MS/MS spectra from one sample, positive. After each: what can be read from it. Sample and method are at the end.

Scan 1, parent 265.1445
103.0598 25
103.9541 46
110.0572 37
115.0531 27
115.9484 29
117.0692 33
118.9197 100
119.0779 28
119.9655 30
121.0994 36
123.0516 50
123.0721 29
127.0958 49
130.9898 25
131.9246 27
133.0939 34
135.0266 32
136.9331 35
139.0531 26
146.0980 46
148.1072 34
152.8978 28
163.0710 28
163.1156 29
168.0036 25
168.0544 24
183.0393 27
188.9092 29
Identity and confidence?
Low-mass fragments fit 148.1072 C5H14N3O2+. No confident formula. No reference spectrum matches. tR 678 s.

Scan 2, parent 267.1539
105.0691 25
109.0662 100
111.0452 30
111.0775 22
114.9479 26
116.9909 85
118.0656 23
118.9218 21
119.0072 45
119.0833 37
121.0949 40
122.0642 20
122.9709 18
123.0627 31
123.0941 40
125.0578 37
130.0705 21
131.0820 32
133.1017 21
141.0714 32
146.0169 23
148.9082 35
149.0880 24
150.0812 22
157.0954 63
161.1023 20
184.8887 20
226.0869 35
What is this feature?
Mass differences fit C6H10O4 to 121.0949. Low-mass fragments fit 133.1017 C10H13+, 118.0656 C8H8N+. No confident formula. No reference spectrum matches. tR 691 s.

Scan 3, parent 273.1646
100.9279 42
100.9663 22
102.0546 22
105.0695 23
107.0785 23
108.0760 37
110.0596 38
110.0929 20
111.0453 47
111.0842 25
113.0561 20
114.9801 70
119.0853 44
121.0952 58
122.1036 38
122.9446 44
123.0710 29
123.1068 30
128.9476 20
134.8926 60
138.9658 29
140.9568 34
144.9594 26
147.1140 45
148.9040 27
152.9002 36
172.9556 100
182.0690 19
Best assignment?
Low-mass fragments fit 111.0453 C6H7O2+, 102.0546 C4H8NO2+. No confident formula. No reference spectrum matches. tR 693 s.

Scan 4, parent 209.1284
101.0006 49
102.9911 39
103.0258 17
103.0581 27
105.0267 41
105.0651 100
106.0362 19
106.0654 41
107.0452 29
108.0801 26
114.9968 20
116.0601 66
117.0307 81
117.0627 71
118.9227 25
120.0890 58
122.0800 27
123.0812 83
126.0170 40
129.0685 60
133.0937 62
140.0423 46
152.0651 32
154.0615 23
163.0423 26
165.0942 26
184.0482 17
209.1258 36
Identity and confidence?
Ion formula probably C11H17N2O2+. Much of the strong signal is not assigned to this ion. tR 696 s.

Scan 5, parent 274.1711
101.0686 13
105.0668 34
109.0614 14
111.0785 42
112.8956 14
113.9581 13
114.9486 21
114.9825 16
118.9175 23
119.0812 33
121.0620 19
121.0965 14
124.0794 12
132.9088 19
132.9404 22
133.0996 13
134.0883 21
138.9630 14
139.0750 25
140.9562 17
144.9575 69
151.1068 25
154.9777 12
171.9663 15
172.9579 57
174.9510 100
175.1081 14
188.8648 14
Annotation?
Low-mass fragments fit 151.1068 C5H15N2O3+, 121.0965 C4H13N2O2+. No confident formula. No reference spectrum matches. tR 699 s.

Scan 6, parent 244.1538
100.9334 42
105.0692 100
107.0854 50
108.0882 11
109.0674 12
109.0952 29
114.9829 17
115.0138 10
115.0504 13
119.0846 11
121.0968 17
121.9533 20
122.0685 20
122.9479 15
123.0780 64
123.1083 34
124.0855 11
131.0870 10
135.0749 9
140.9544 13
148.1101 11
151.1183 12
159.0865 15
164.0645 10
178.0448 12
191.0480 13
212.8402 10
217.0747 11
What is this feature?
Ion formula probably C12H22NO4+. Much of the strong signal is not assigned to this ion. tR 706 s.

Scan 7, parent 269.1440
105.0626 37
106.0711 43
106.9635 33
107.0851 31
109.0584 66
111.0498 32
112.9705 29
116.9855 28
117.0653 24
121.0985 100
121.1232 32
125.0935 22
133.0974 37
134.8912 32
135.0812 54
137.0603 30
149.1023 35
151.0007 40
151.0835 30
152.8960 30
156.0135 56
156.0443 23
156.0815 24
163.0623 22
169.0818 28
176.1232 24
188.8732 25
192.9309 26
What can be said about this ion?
Low-mass fragments fit 135.0812 C9H11O+, 117.0653 C4H9N2O2+. No confident formula. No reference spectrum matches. tR 714 s.

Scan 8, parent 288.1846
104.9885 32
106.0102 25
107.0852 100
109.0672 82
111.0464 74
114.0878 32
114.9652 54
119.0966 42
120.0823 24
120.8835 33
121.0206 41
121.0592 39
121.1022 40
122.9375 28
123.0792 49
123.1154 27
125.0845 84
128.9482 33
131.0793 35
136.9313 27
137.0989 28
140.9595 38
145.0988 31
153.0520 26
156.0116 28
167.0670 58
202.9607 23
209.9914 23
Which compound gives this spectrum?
Low-mass fragments fit 121.1022 C9H13+, 107.0852 C8H11+. No confident formula. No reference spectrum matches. tR 719 s.

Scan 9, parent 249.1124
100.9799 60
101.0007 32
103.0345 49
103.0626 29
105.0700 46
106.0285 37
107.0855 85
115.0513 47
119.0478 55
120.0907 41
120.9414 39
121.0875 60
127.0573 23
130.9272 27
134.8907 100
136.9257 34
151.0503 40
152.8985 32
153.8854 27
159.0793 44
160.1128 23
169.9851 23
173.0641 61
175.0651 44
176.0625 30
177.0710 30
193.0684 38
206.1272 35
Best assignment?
Ion formula probably C14H17O4+. Much of the strong signal is not assigned to this ion. tR 720 s.

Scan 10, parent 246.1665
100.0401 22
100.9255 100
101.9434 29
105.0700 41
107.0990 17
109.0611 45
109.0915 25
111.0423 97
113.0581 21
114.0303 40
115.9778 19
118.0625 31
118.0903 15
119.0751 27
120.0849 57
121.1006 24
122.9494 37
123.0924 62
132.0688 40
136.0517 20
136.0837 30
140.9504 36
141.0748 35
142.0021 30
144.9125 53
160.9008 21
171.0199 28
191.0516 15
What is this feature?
No confident formula. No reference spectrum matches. tR 724 s.

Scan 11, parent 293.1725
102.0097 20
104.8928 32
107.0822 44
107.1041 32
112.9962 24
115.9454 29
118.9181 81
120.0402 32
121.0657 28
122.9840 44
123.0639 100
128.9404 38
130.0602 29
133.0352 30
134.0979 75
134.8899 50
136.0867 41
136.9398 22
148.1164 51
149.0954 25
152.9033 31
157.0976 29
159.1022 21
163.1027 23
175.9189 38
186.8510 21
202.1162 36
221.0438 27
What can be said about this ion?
Low-mass fragments fit 159.1022 C8H15O3+. No confident formula. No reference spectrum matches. tR 727 s.

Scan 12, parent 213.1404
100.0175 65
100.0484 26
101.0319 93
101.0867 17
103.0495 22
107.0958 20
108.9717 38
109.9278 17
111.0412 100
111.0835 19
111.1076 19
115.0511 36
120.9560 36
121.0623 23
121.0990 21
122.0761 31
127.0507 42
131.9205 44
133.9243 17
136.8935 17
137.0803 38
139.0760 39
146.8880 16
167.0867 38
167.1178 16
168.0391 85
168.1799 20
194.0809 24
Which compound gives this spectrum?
Mass differences fit C3H9NO2 to 122.0761. No confident formula. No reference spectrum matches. tR 731 s.

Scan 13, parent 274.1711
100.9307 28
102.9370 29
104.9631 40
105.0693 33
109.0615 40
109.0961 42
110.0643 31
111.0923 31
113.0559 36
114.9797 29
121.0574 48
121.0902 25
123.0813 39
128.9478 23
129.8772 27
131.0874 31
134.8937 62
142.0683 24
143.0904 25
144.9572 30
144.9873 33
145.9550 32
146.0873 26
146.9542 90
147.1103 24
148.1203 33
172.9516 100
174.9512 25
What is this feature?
Low-mass fragments fit 111.0923 C6H11N2+. No confident formula. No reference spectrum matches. tR 736 s.

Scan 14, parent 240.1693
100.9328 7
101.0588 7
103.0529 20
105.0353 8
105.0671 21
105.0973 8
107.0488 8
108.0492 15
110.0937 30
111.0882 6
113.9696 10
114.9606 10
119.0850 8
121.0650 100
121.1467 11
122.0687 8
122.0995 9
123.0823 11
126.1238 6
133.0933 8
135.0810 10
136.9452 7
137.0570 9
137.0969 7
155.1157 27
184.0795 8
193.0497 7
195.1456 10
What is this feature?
No confident formula. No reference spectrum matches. tR 738 s.

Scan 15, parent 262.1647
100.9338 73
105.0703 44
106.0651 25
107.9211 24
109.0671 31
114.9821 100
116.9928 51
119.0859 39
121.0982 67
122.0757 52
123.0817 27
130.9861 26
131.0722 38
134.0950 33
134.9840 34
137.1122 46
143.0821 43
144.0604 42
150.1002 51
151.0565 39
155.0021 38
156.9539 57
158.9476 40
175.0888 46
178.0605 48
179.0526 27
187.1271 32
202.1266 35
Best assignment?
Low-mass fragments fit 119.0859 C9H11+, 105.0703 C8H9+. No confident formula. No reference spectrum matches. tR 742 s.

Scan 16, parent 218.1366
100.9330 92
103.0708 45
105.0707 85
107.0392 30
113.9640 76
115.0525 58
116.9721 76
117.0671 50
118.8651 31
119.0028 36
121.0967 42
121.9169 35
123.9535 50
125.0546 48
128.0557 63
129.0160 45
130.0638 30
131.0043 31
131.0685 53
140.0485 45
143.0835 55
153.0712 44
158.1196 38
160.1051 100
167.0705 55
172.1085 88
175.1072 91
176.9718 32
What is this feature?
No confident formula. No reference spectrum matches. tR 747 s.

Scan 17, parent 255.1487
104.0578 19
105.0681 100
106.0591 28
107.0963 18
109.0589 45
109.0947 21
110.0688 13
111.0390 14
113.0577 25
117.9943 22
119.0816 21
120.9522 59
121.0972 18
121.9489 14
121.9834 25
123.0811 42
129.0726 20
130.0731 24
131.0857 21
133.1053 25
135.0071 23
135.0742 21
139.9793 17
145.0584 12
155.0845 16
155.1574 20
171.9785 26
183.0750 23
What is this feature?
Low-mass fragments fit 131.0857 C10H11+. No confident formula. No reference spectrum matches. tR 754 s.

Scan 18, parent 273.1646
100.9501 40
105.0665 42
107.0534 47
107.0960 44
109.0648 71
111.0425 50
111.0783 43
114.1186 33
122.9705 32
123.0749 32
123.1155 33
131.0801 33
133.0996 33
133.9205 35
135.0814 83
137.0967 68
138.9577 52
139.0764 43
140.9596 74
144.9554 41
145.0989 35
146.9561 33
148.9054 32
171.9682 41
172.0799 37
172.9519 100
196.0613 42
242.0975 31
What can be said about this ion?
Low-mass fragments fit 137.0967 C9H13O+. No confident formula. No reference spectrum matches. tR 760 s.

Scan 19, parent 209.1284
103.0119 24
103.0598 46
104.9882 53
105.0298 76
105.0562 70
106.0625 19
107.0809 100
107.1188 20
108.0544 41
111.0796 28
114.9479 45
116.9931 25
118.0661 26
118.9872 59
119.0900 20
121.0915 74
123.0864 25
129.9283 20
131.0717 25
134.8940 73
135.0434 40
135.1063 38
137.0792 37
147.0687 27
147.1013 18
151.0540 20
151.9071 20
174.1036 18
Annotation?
Ion formula probably C11H17N2O2+. Much of the strong signal is not assigned to this ion. tR 762 s.

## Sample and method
Listed for the study as a whole: rat, mouse
Instrument: 6530 QTOF/MS
Preparation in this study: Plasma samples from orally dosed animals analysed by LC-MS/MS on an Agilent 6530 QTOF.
Run details: material: plasma; time: 4 h
Data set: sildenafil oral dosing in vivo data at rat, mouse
Keywords: sildenafil, in vivo, oral dosing, rat, mouse
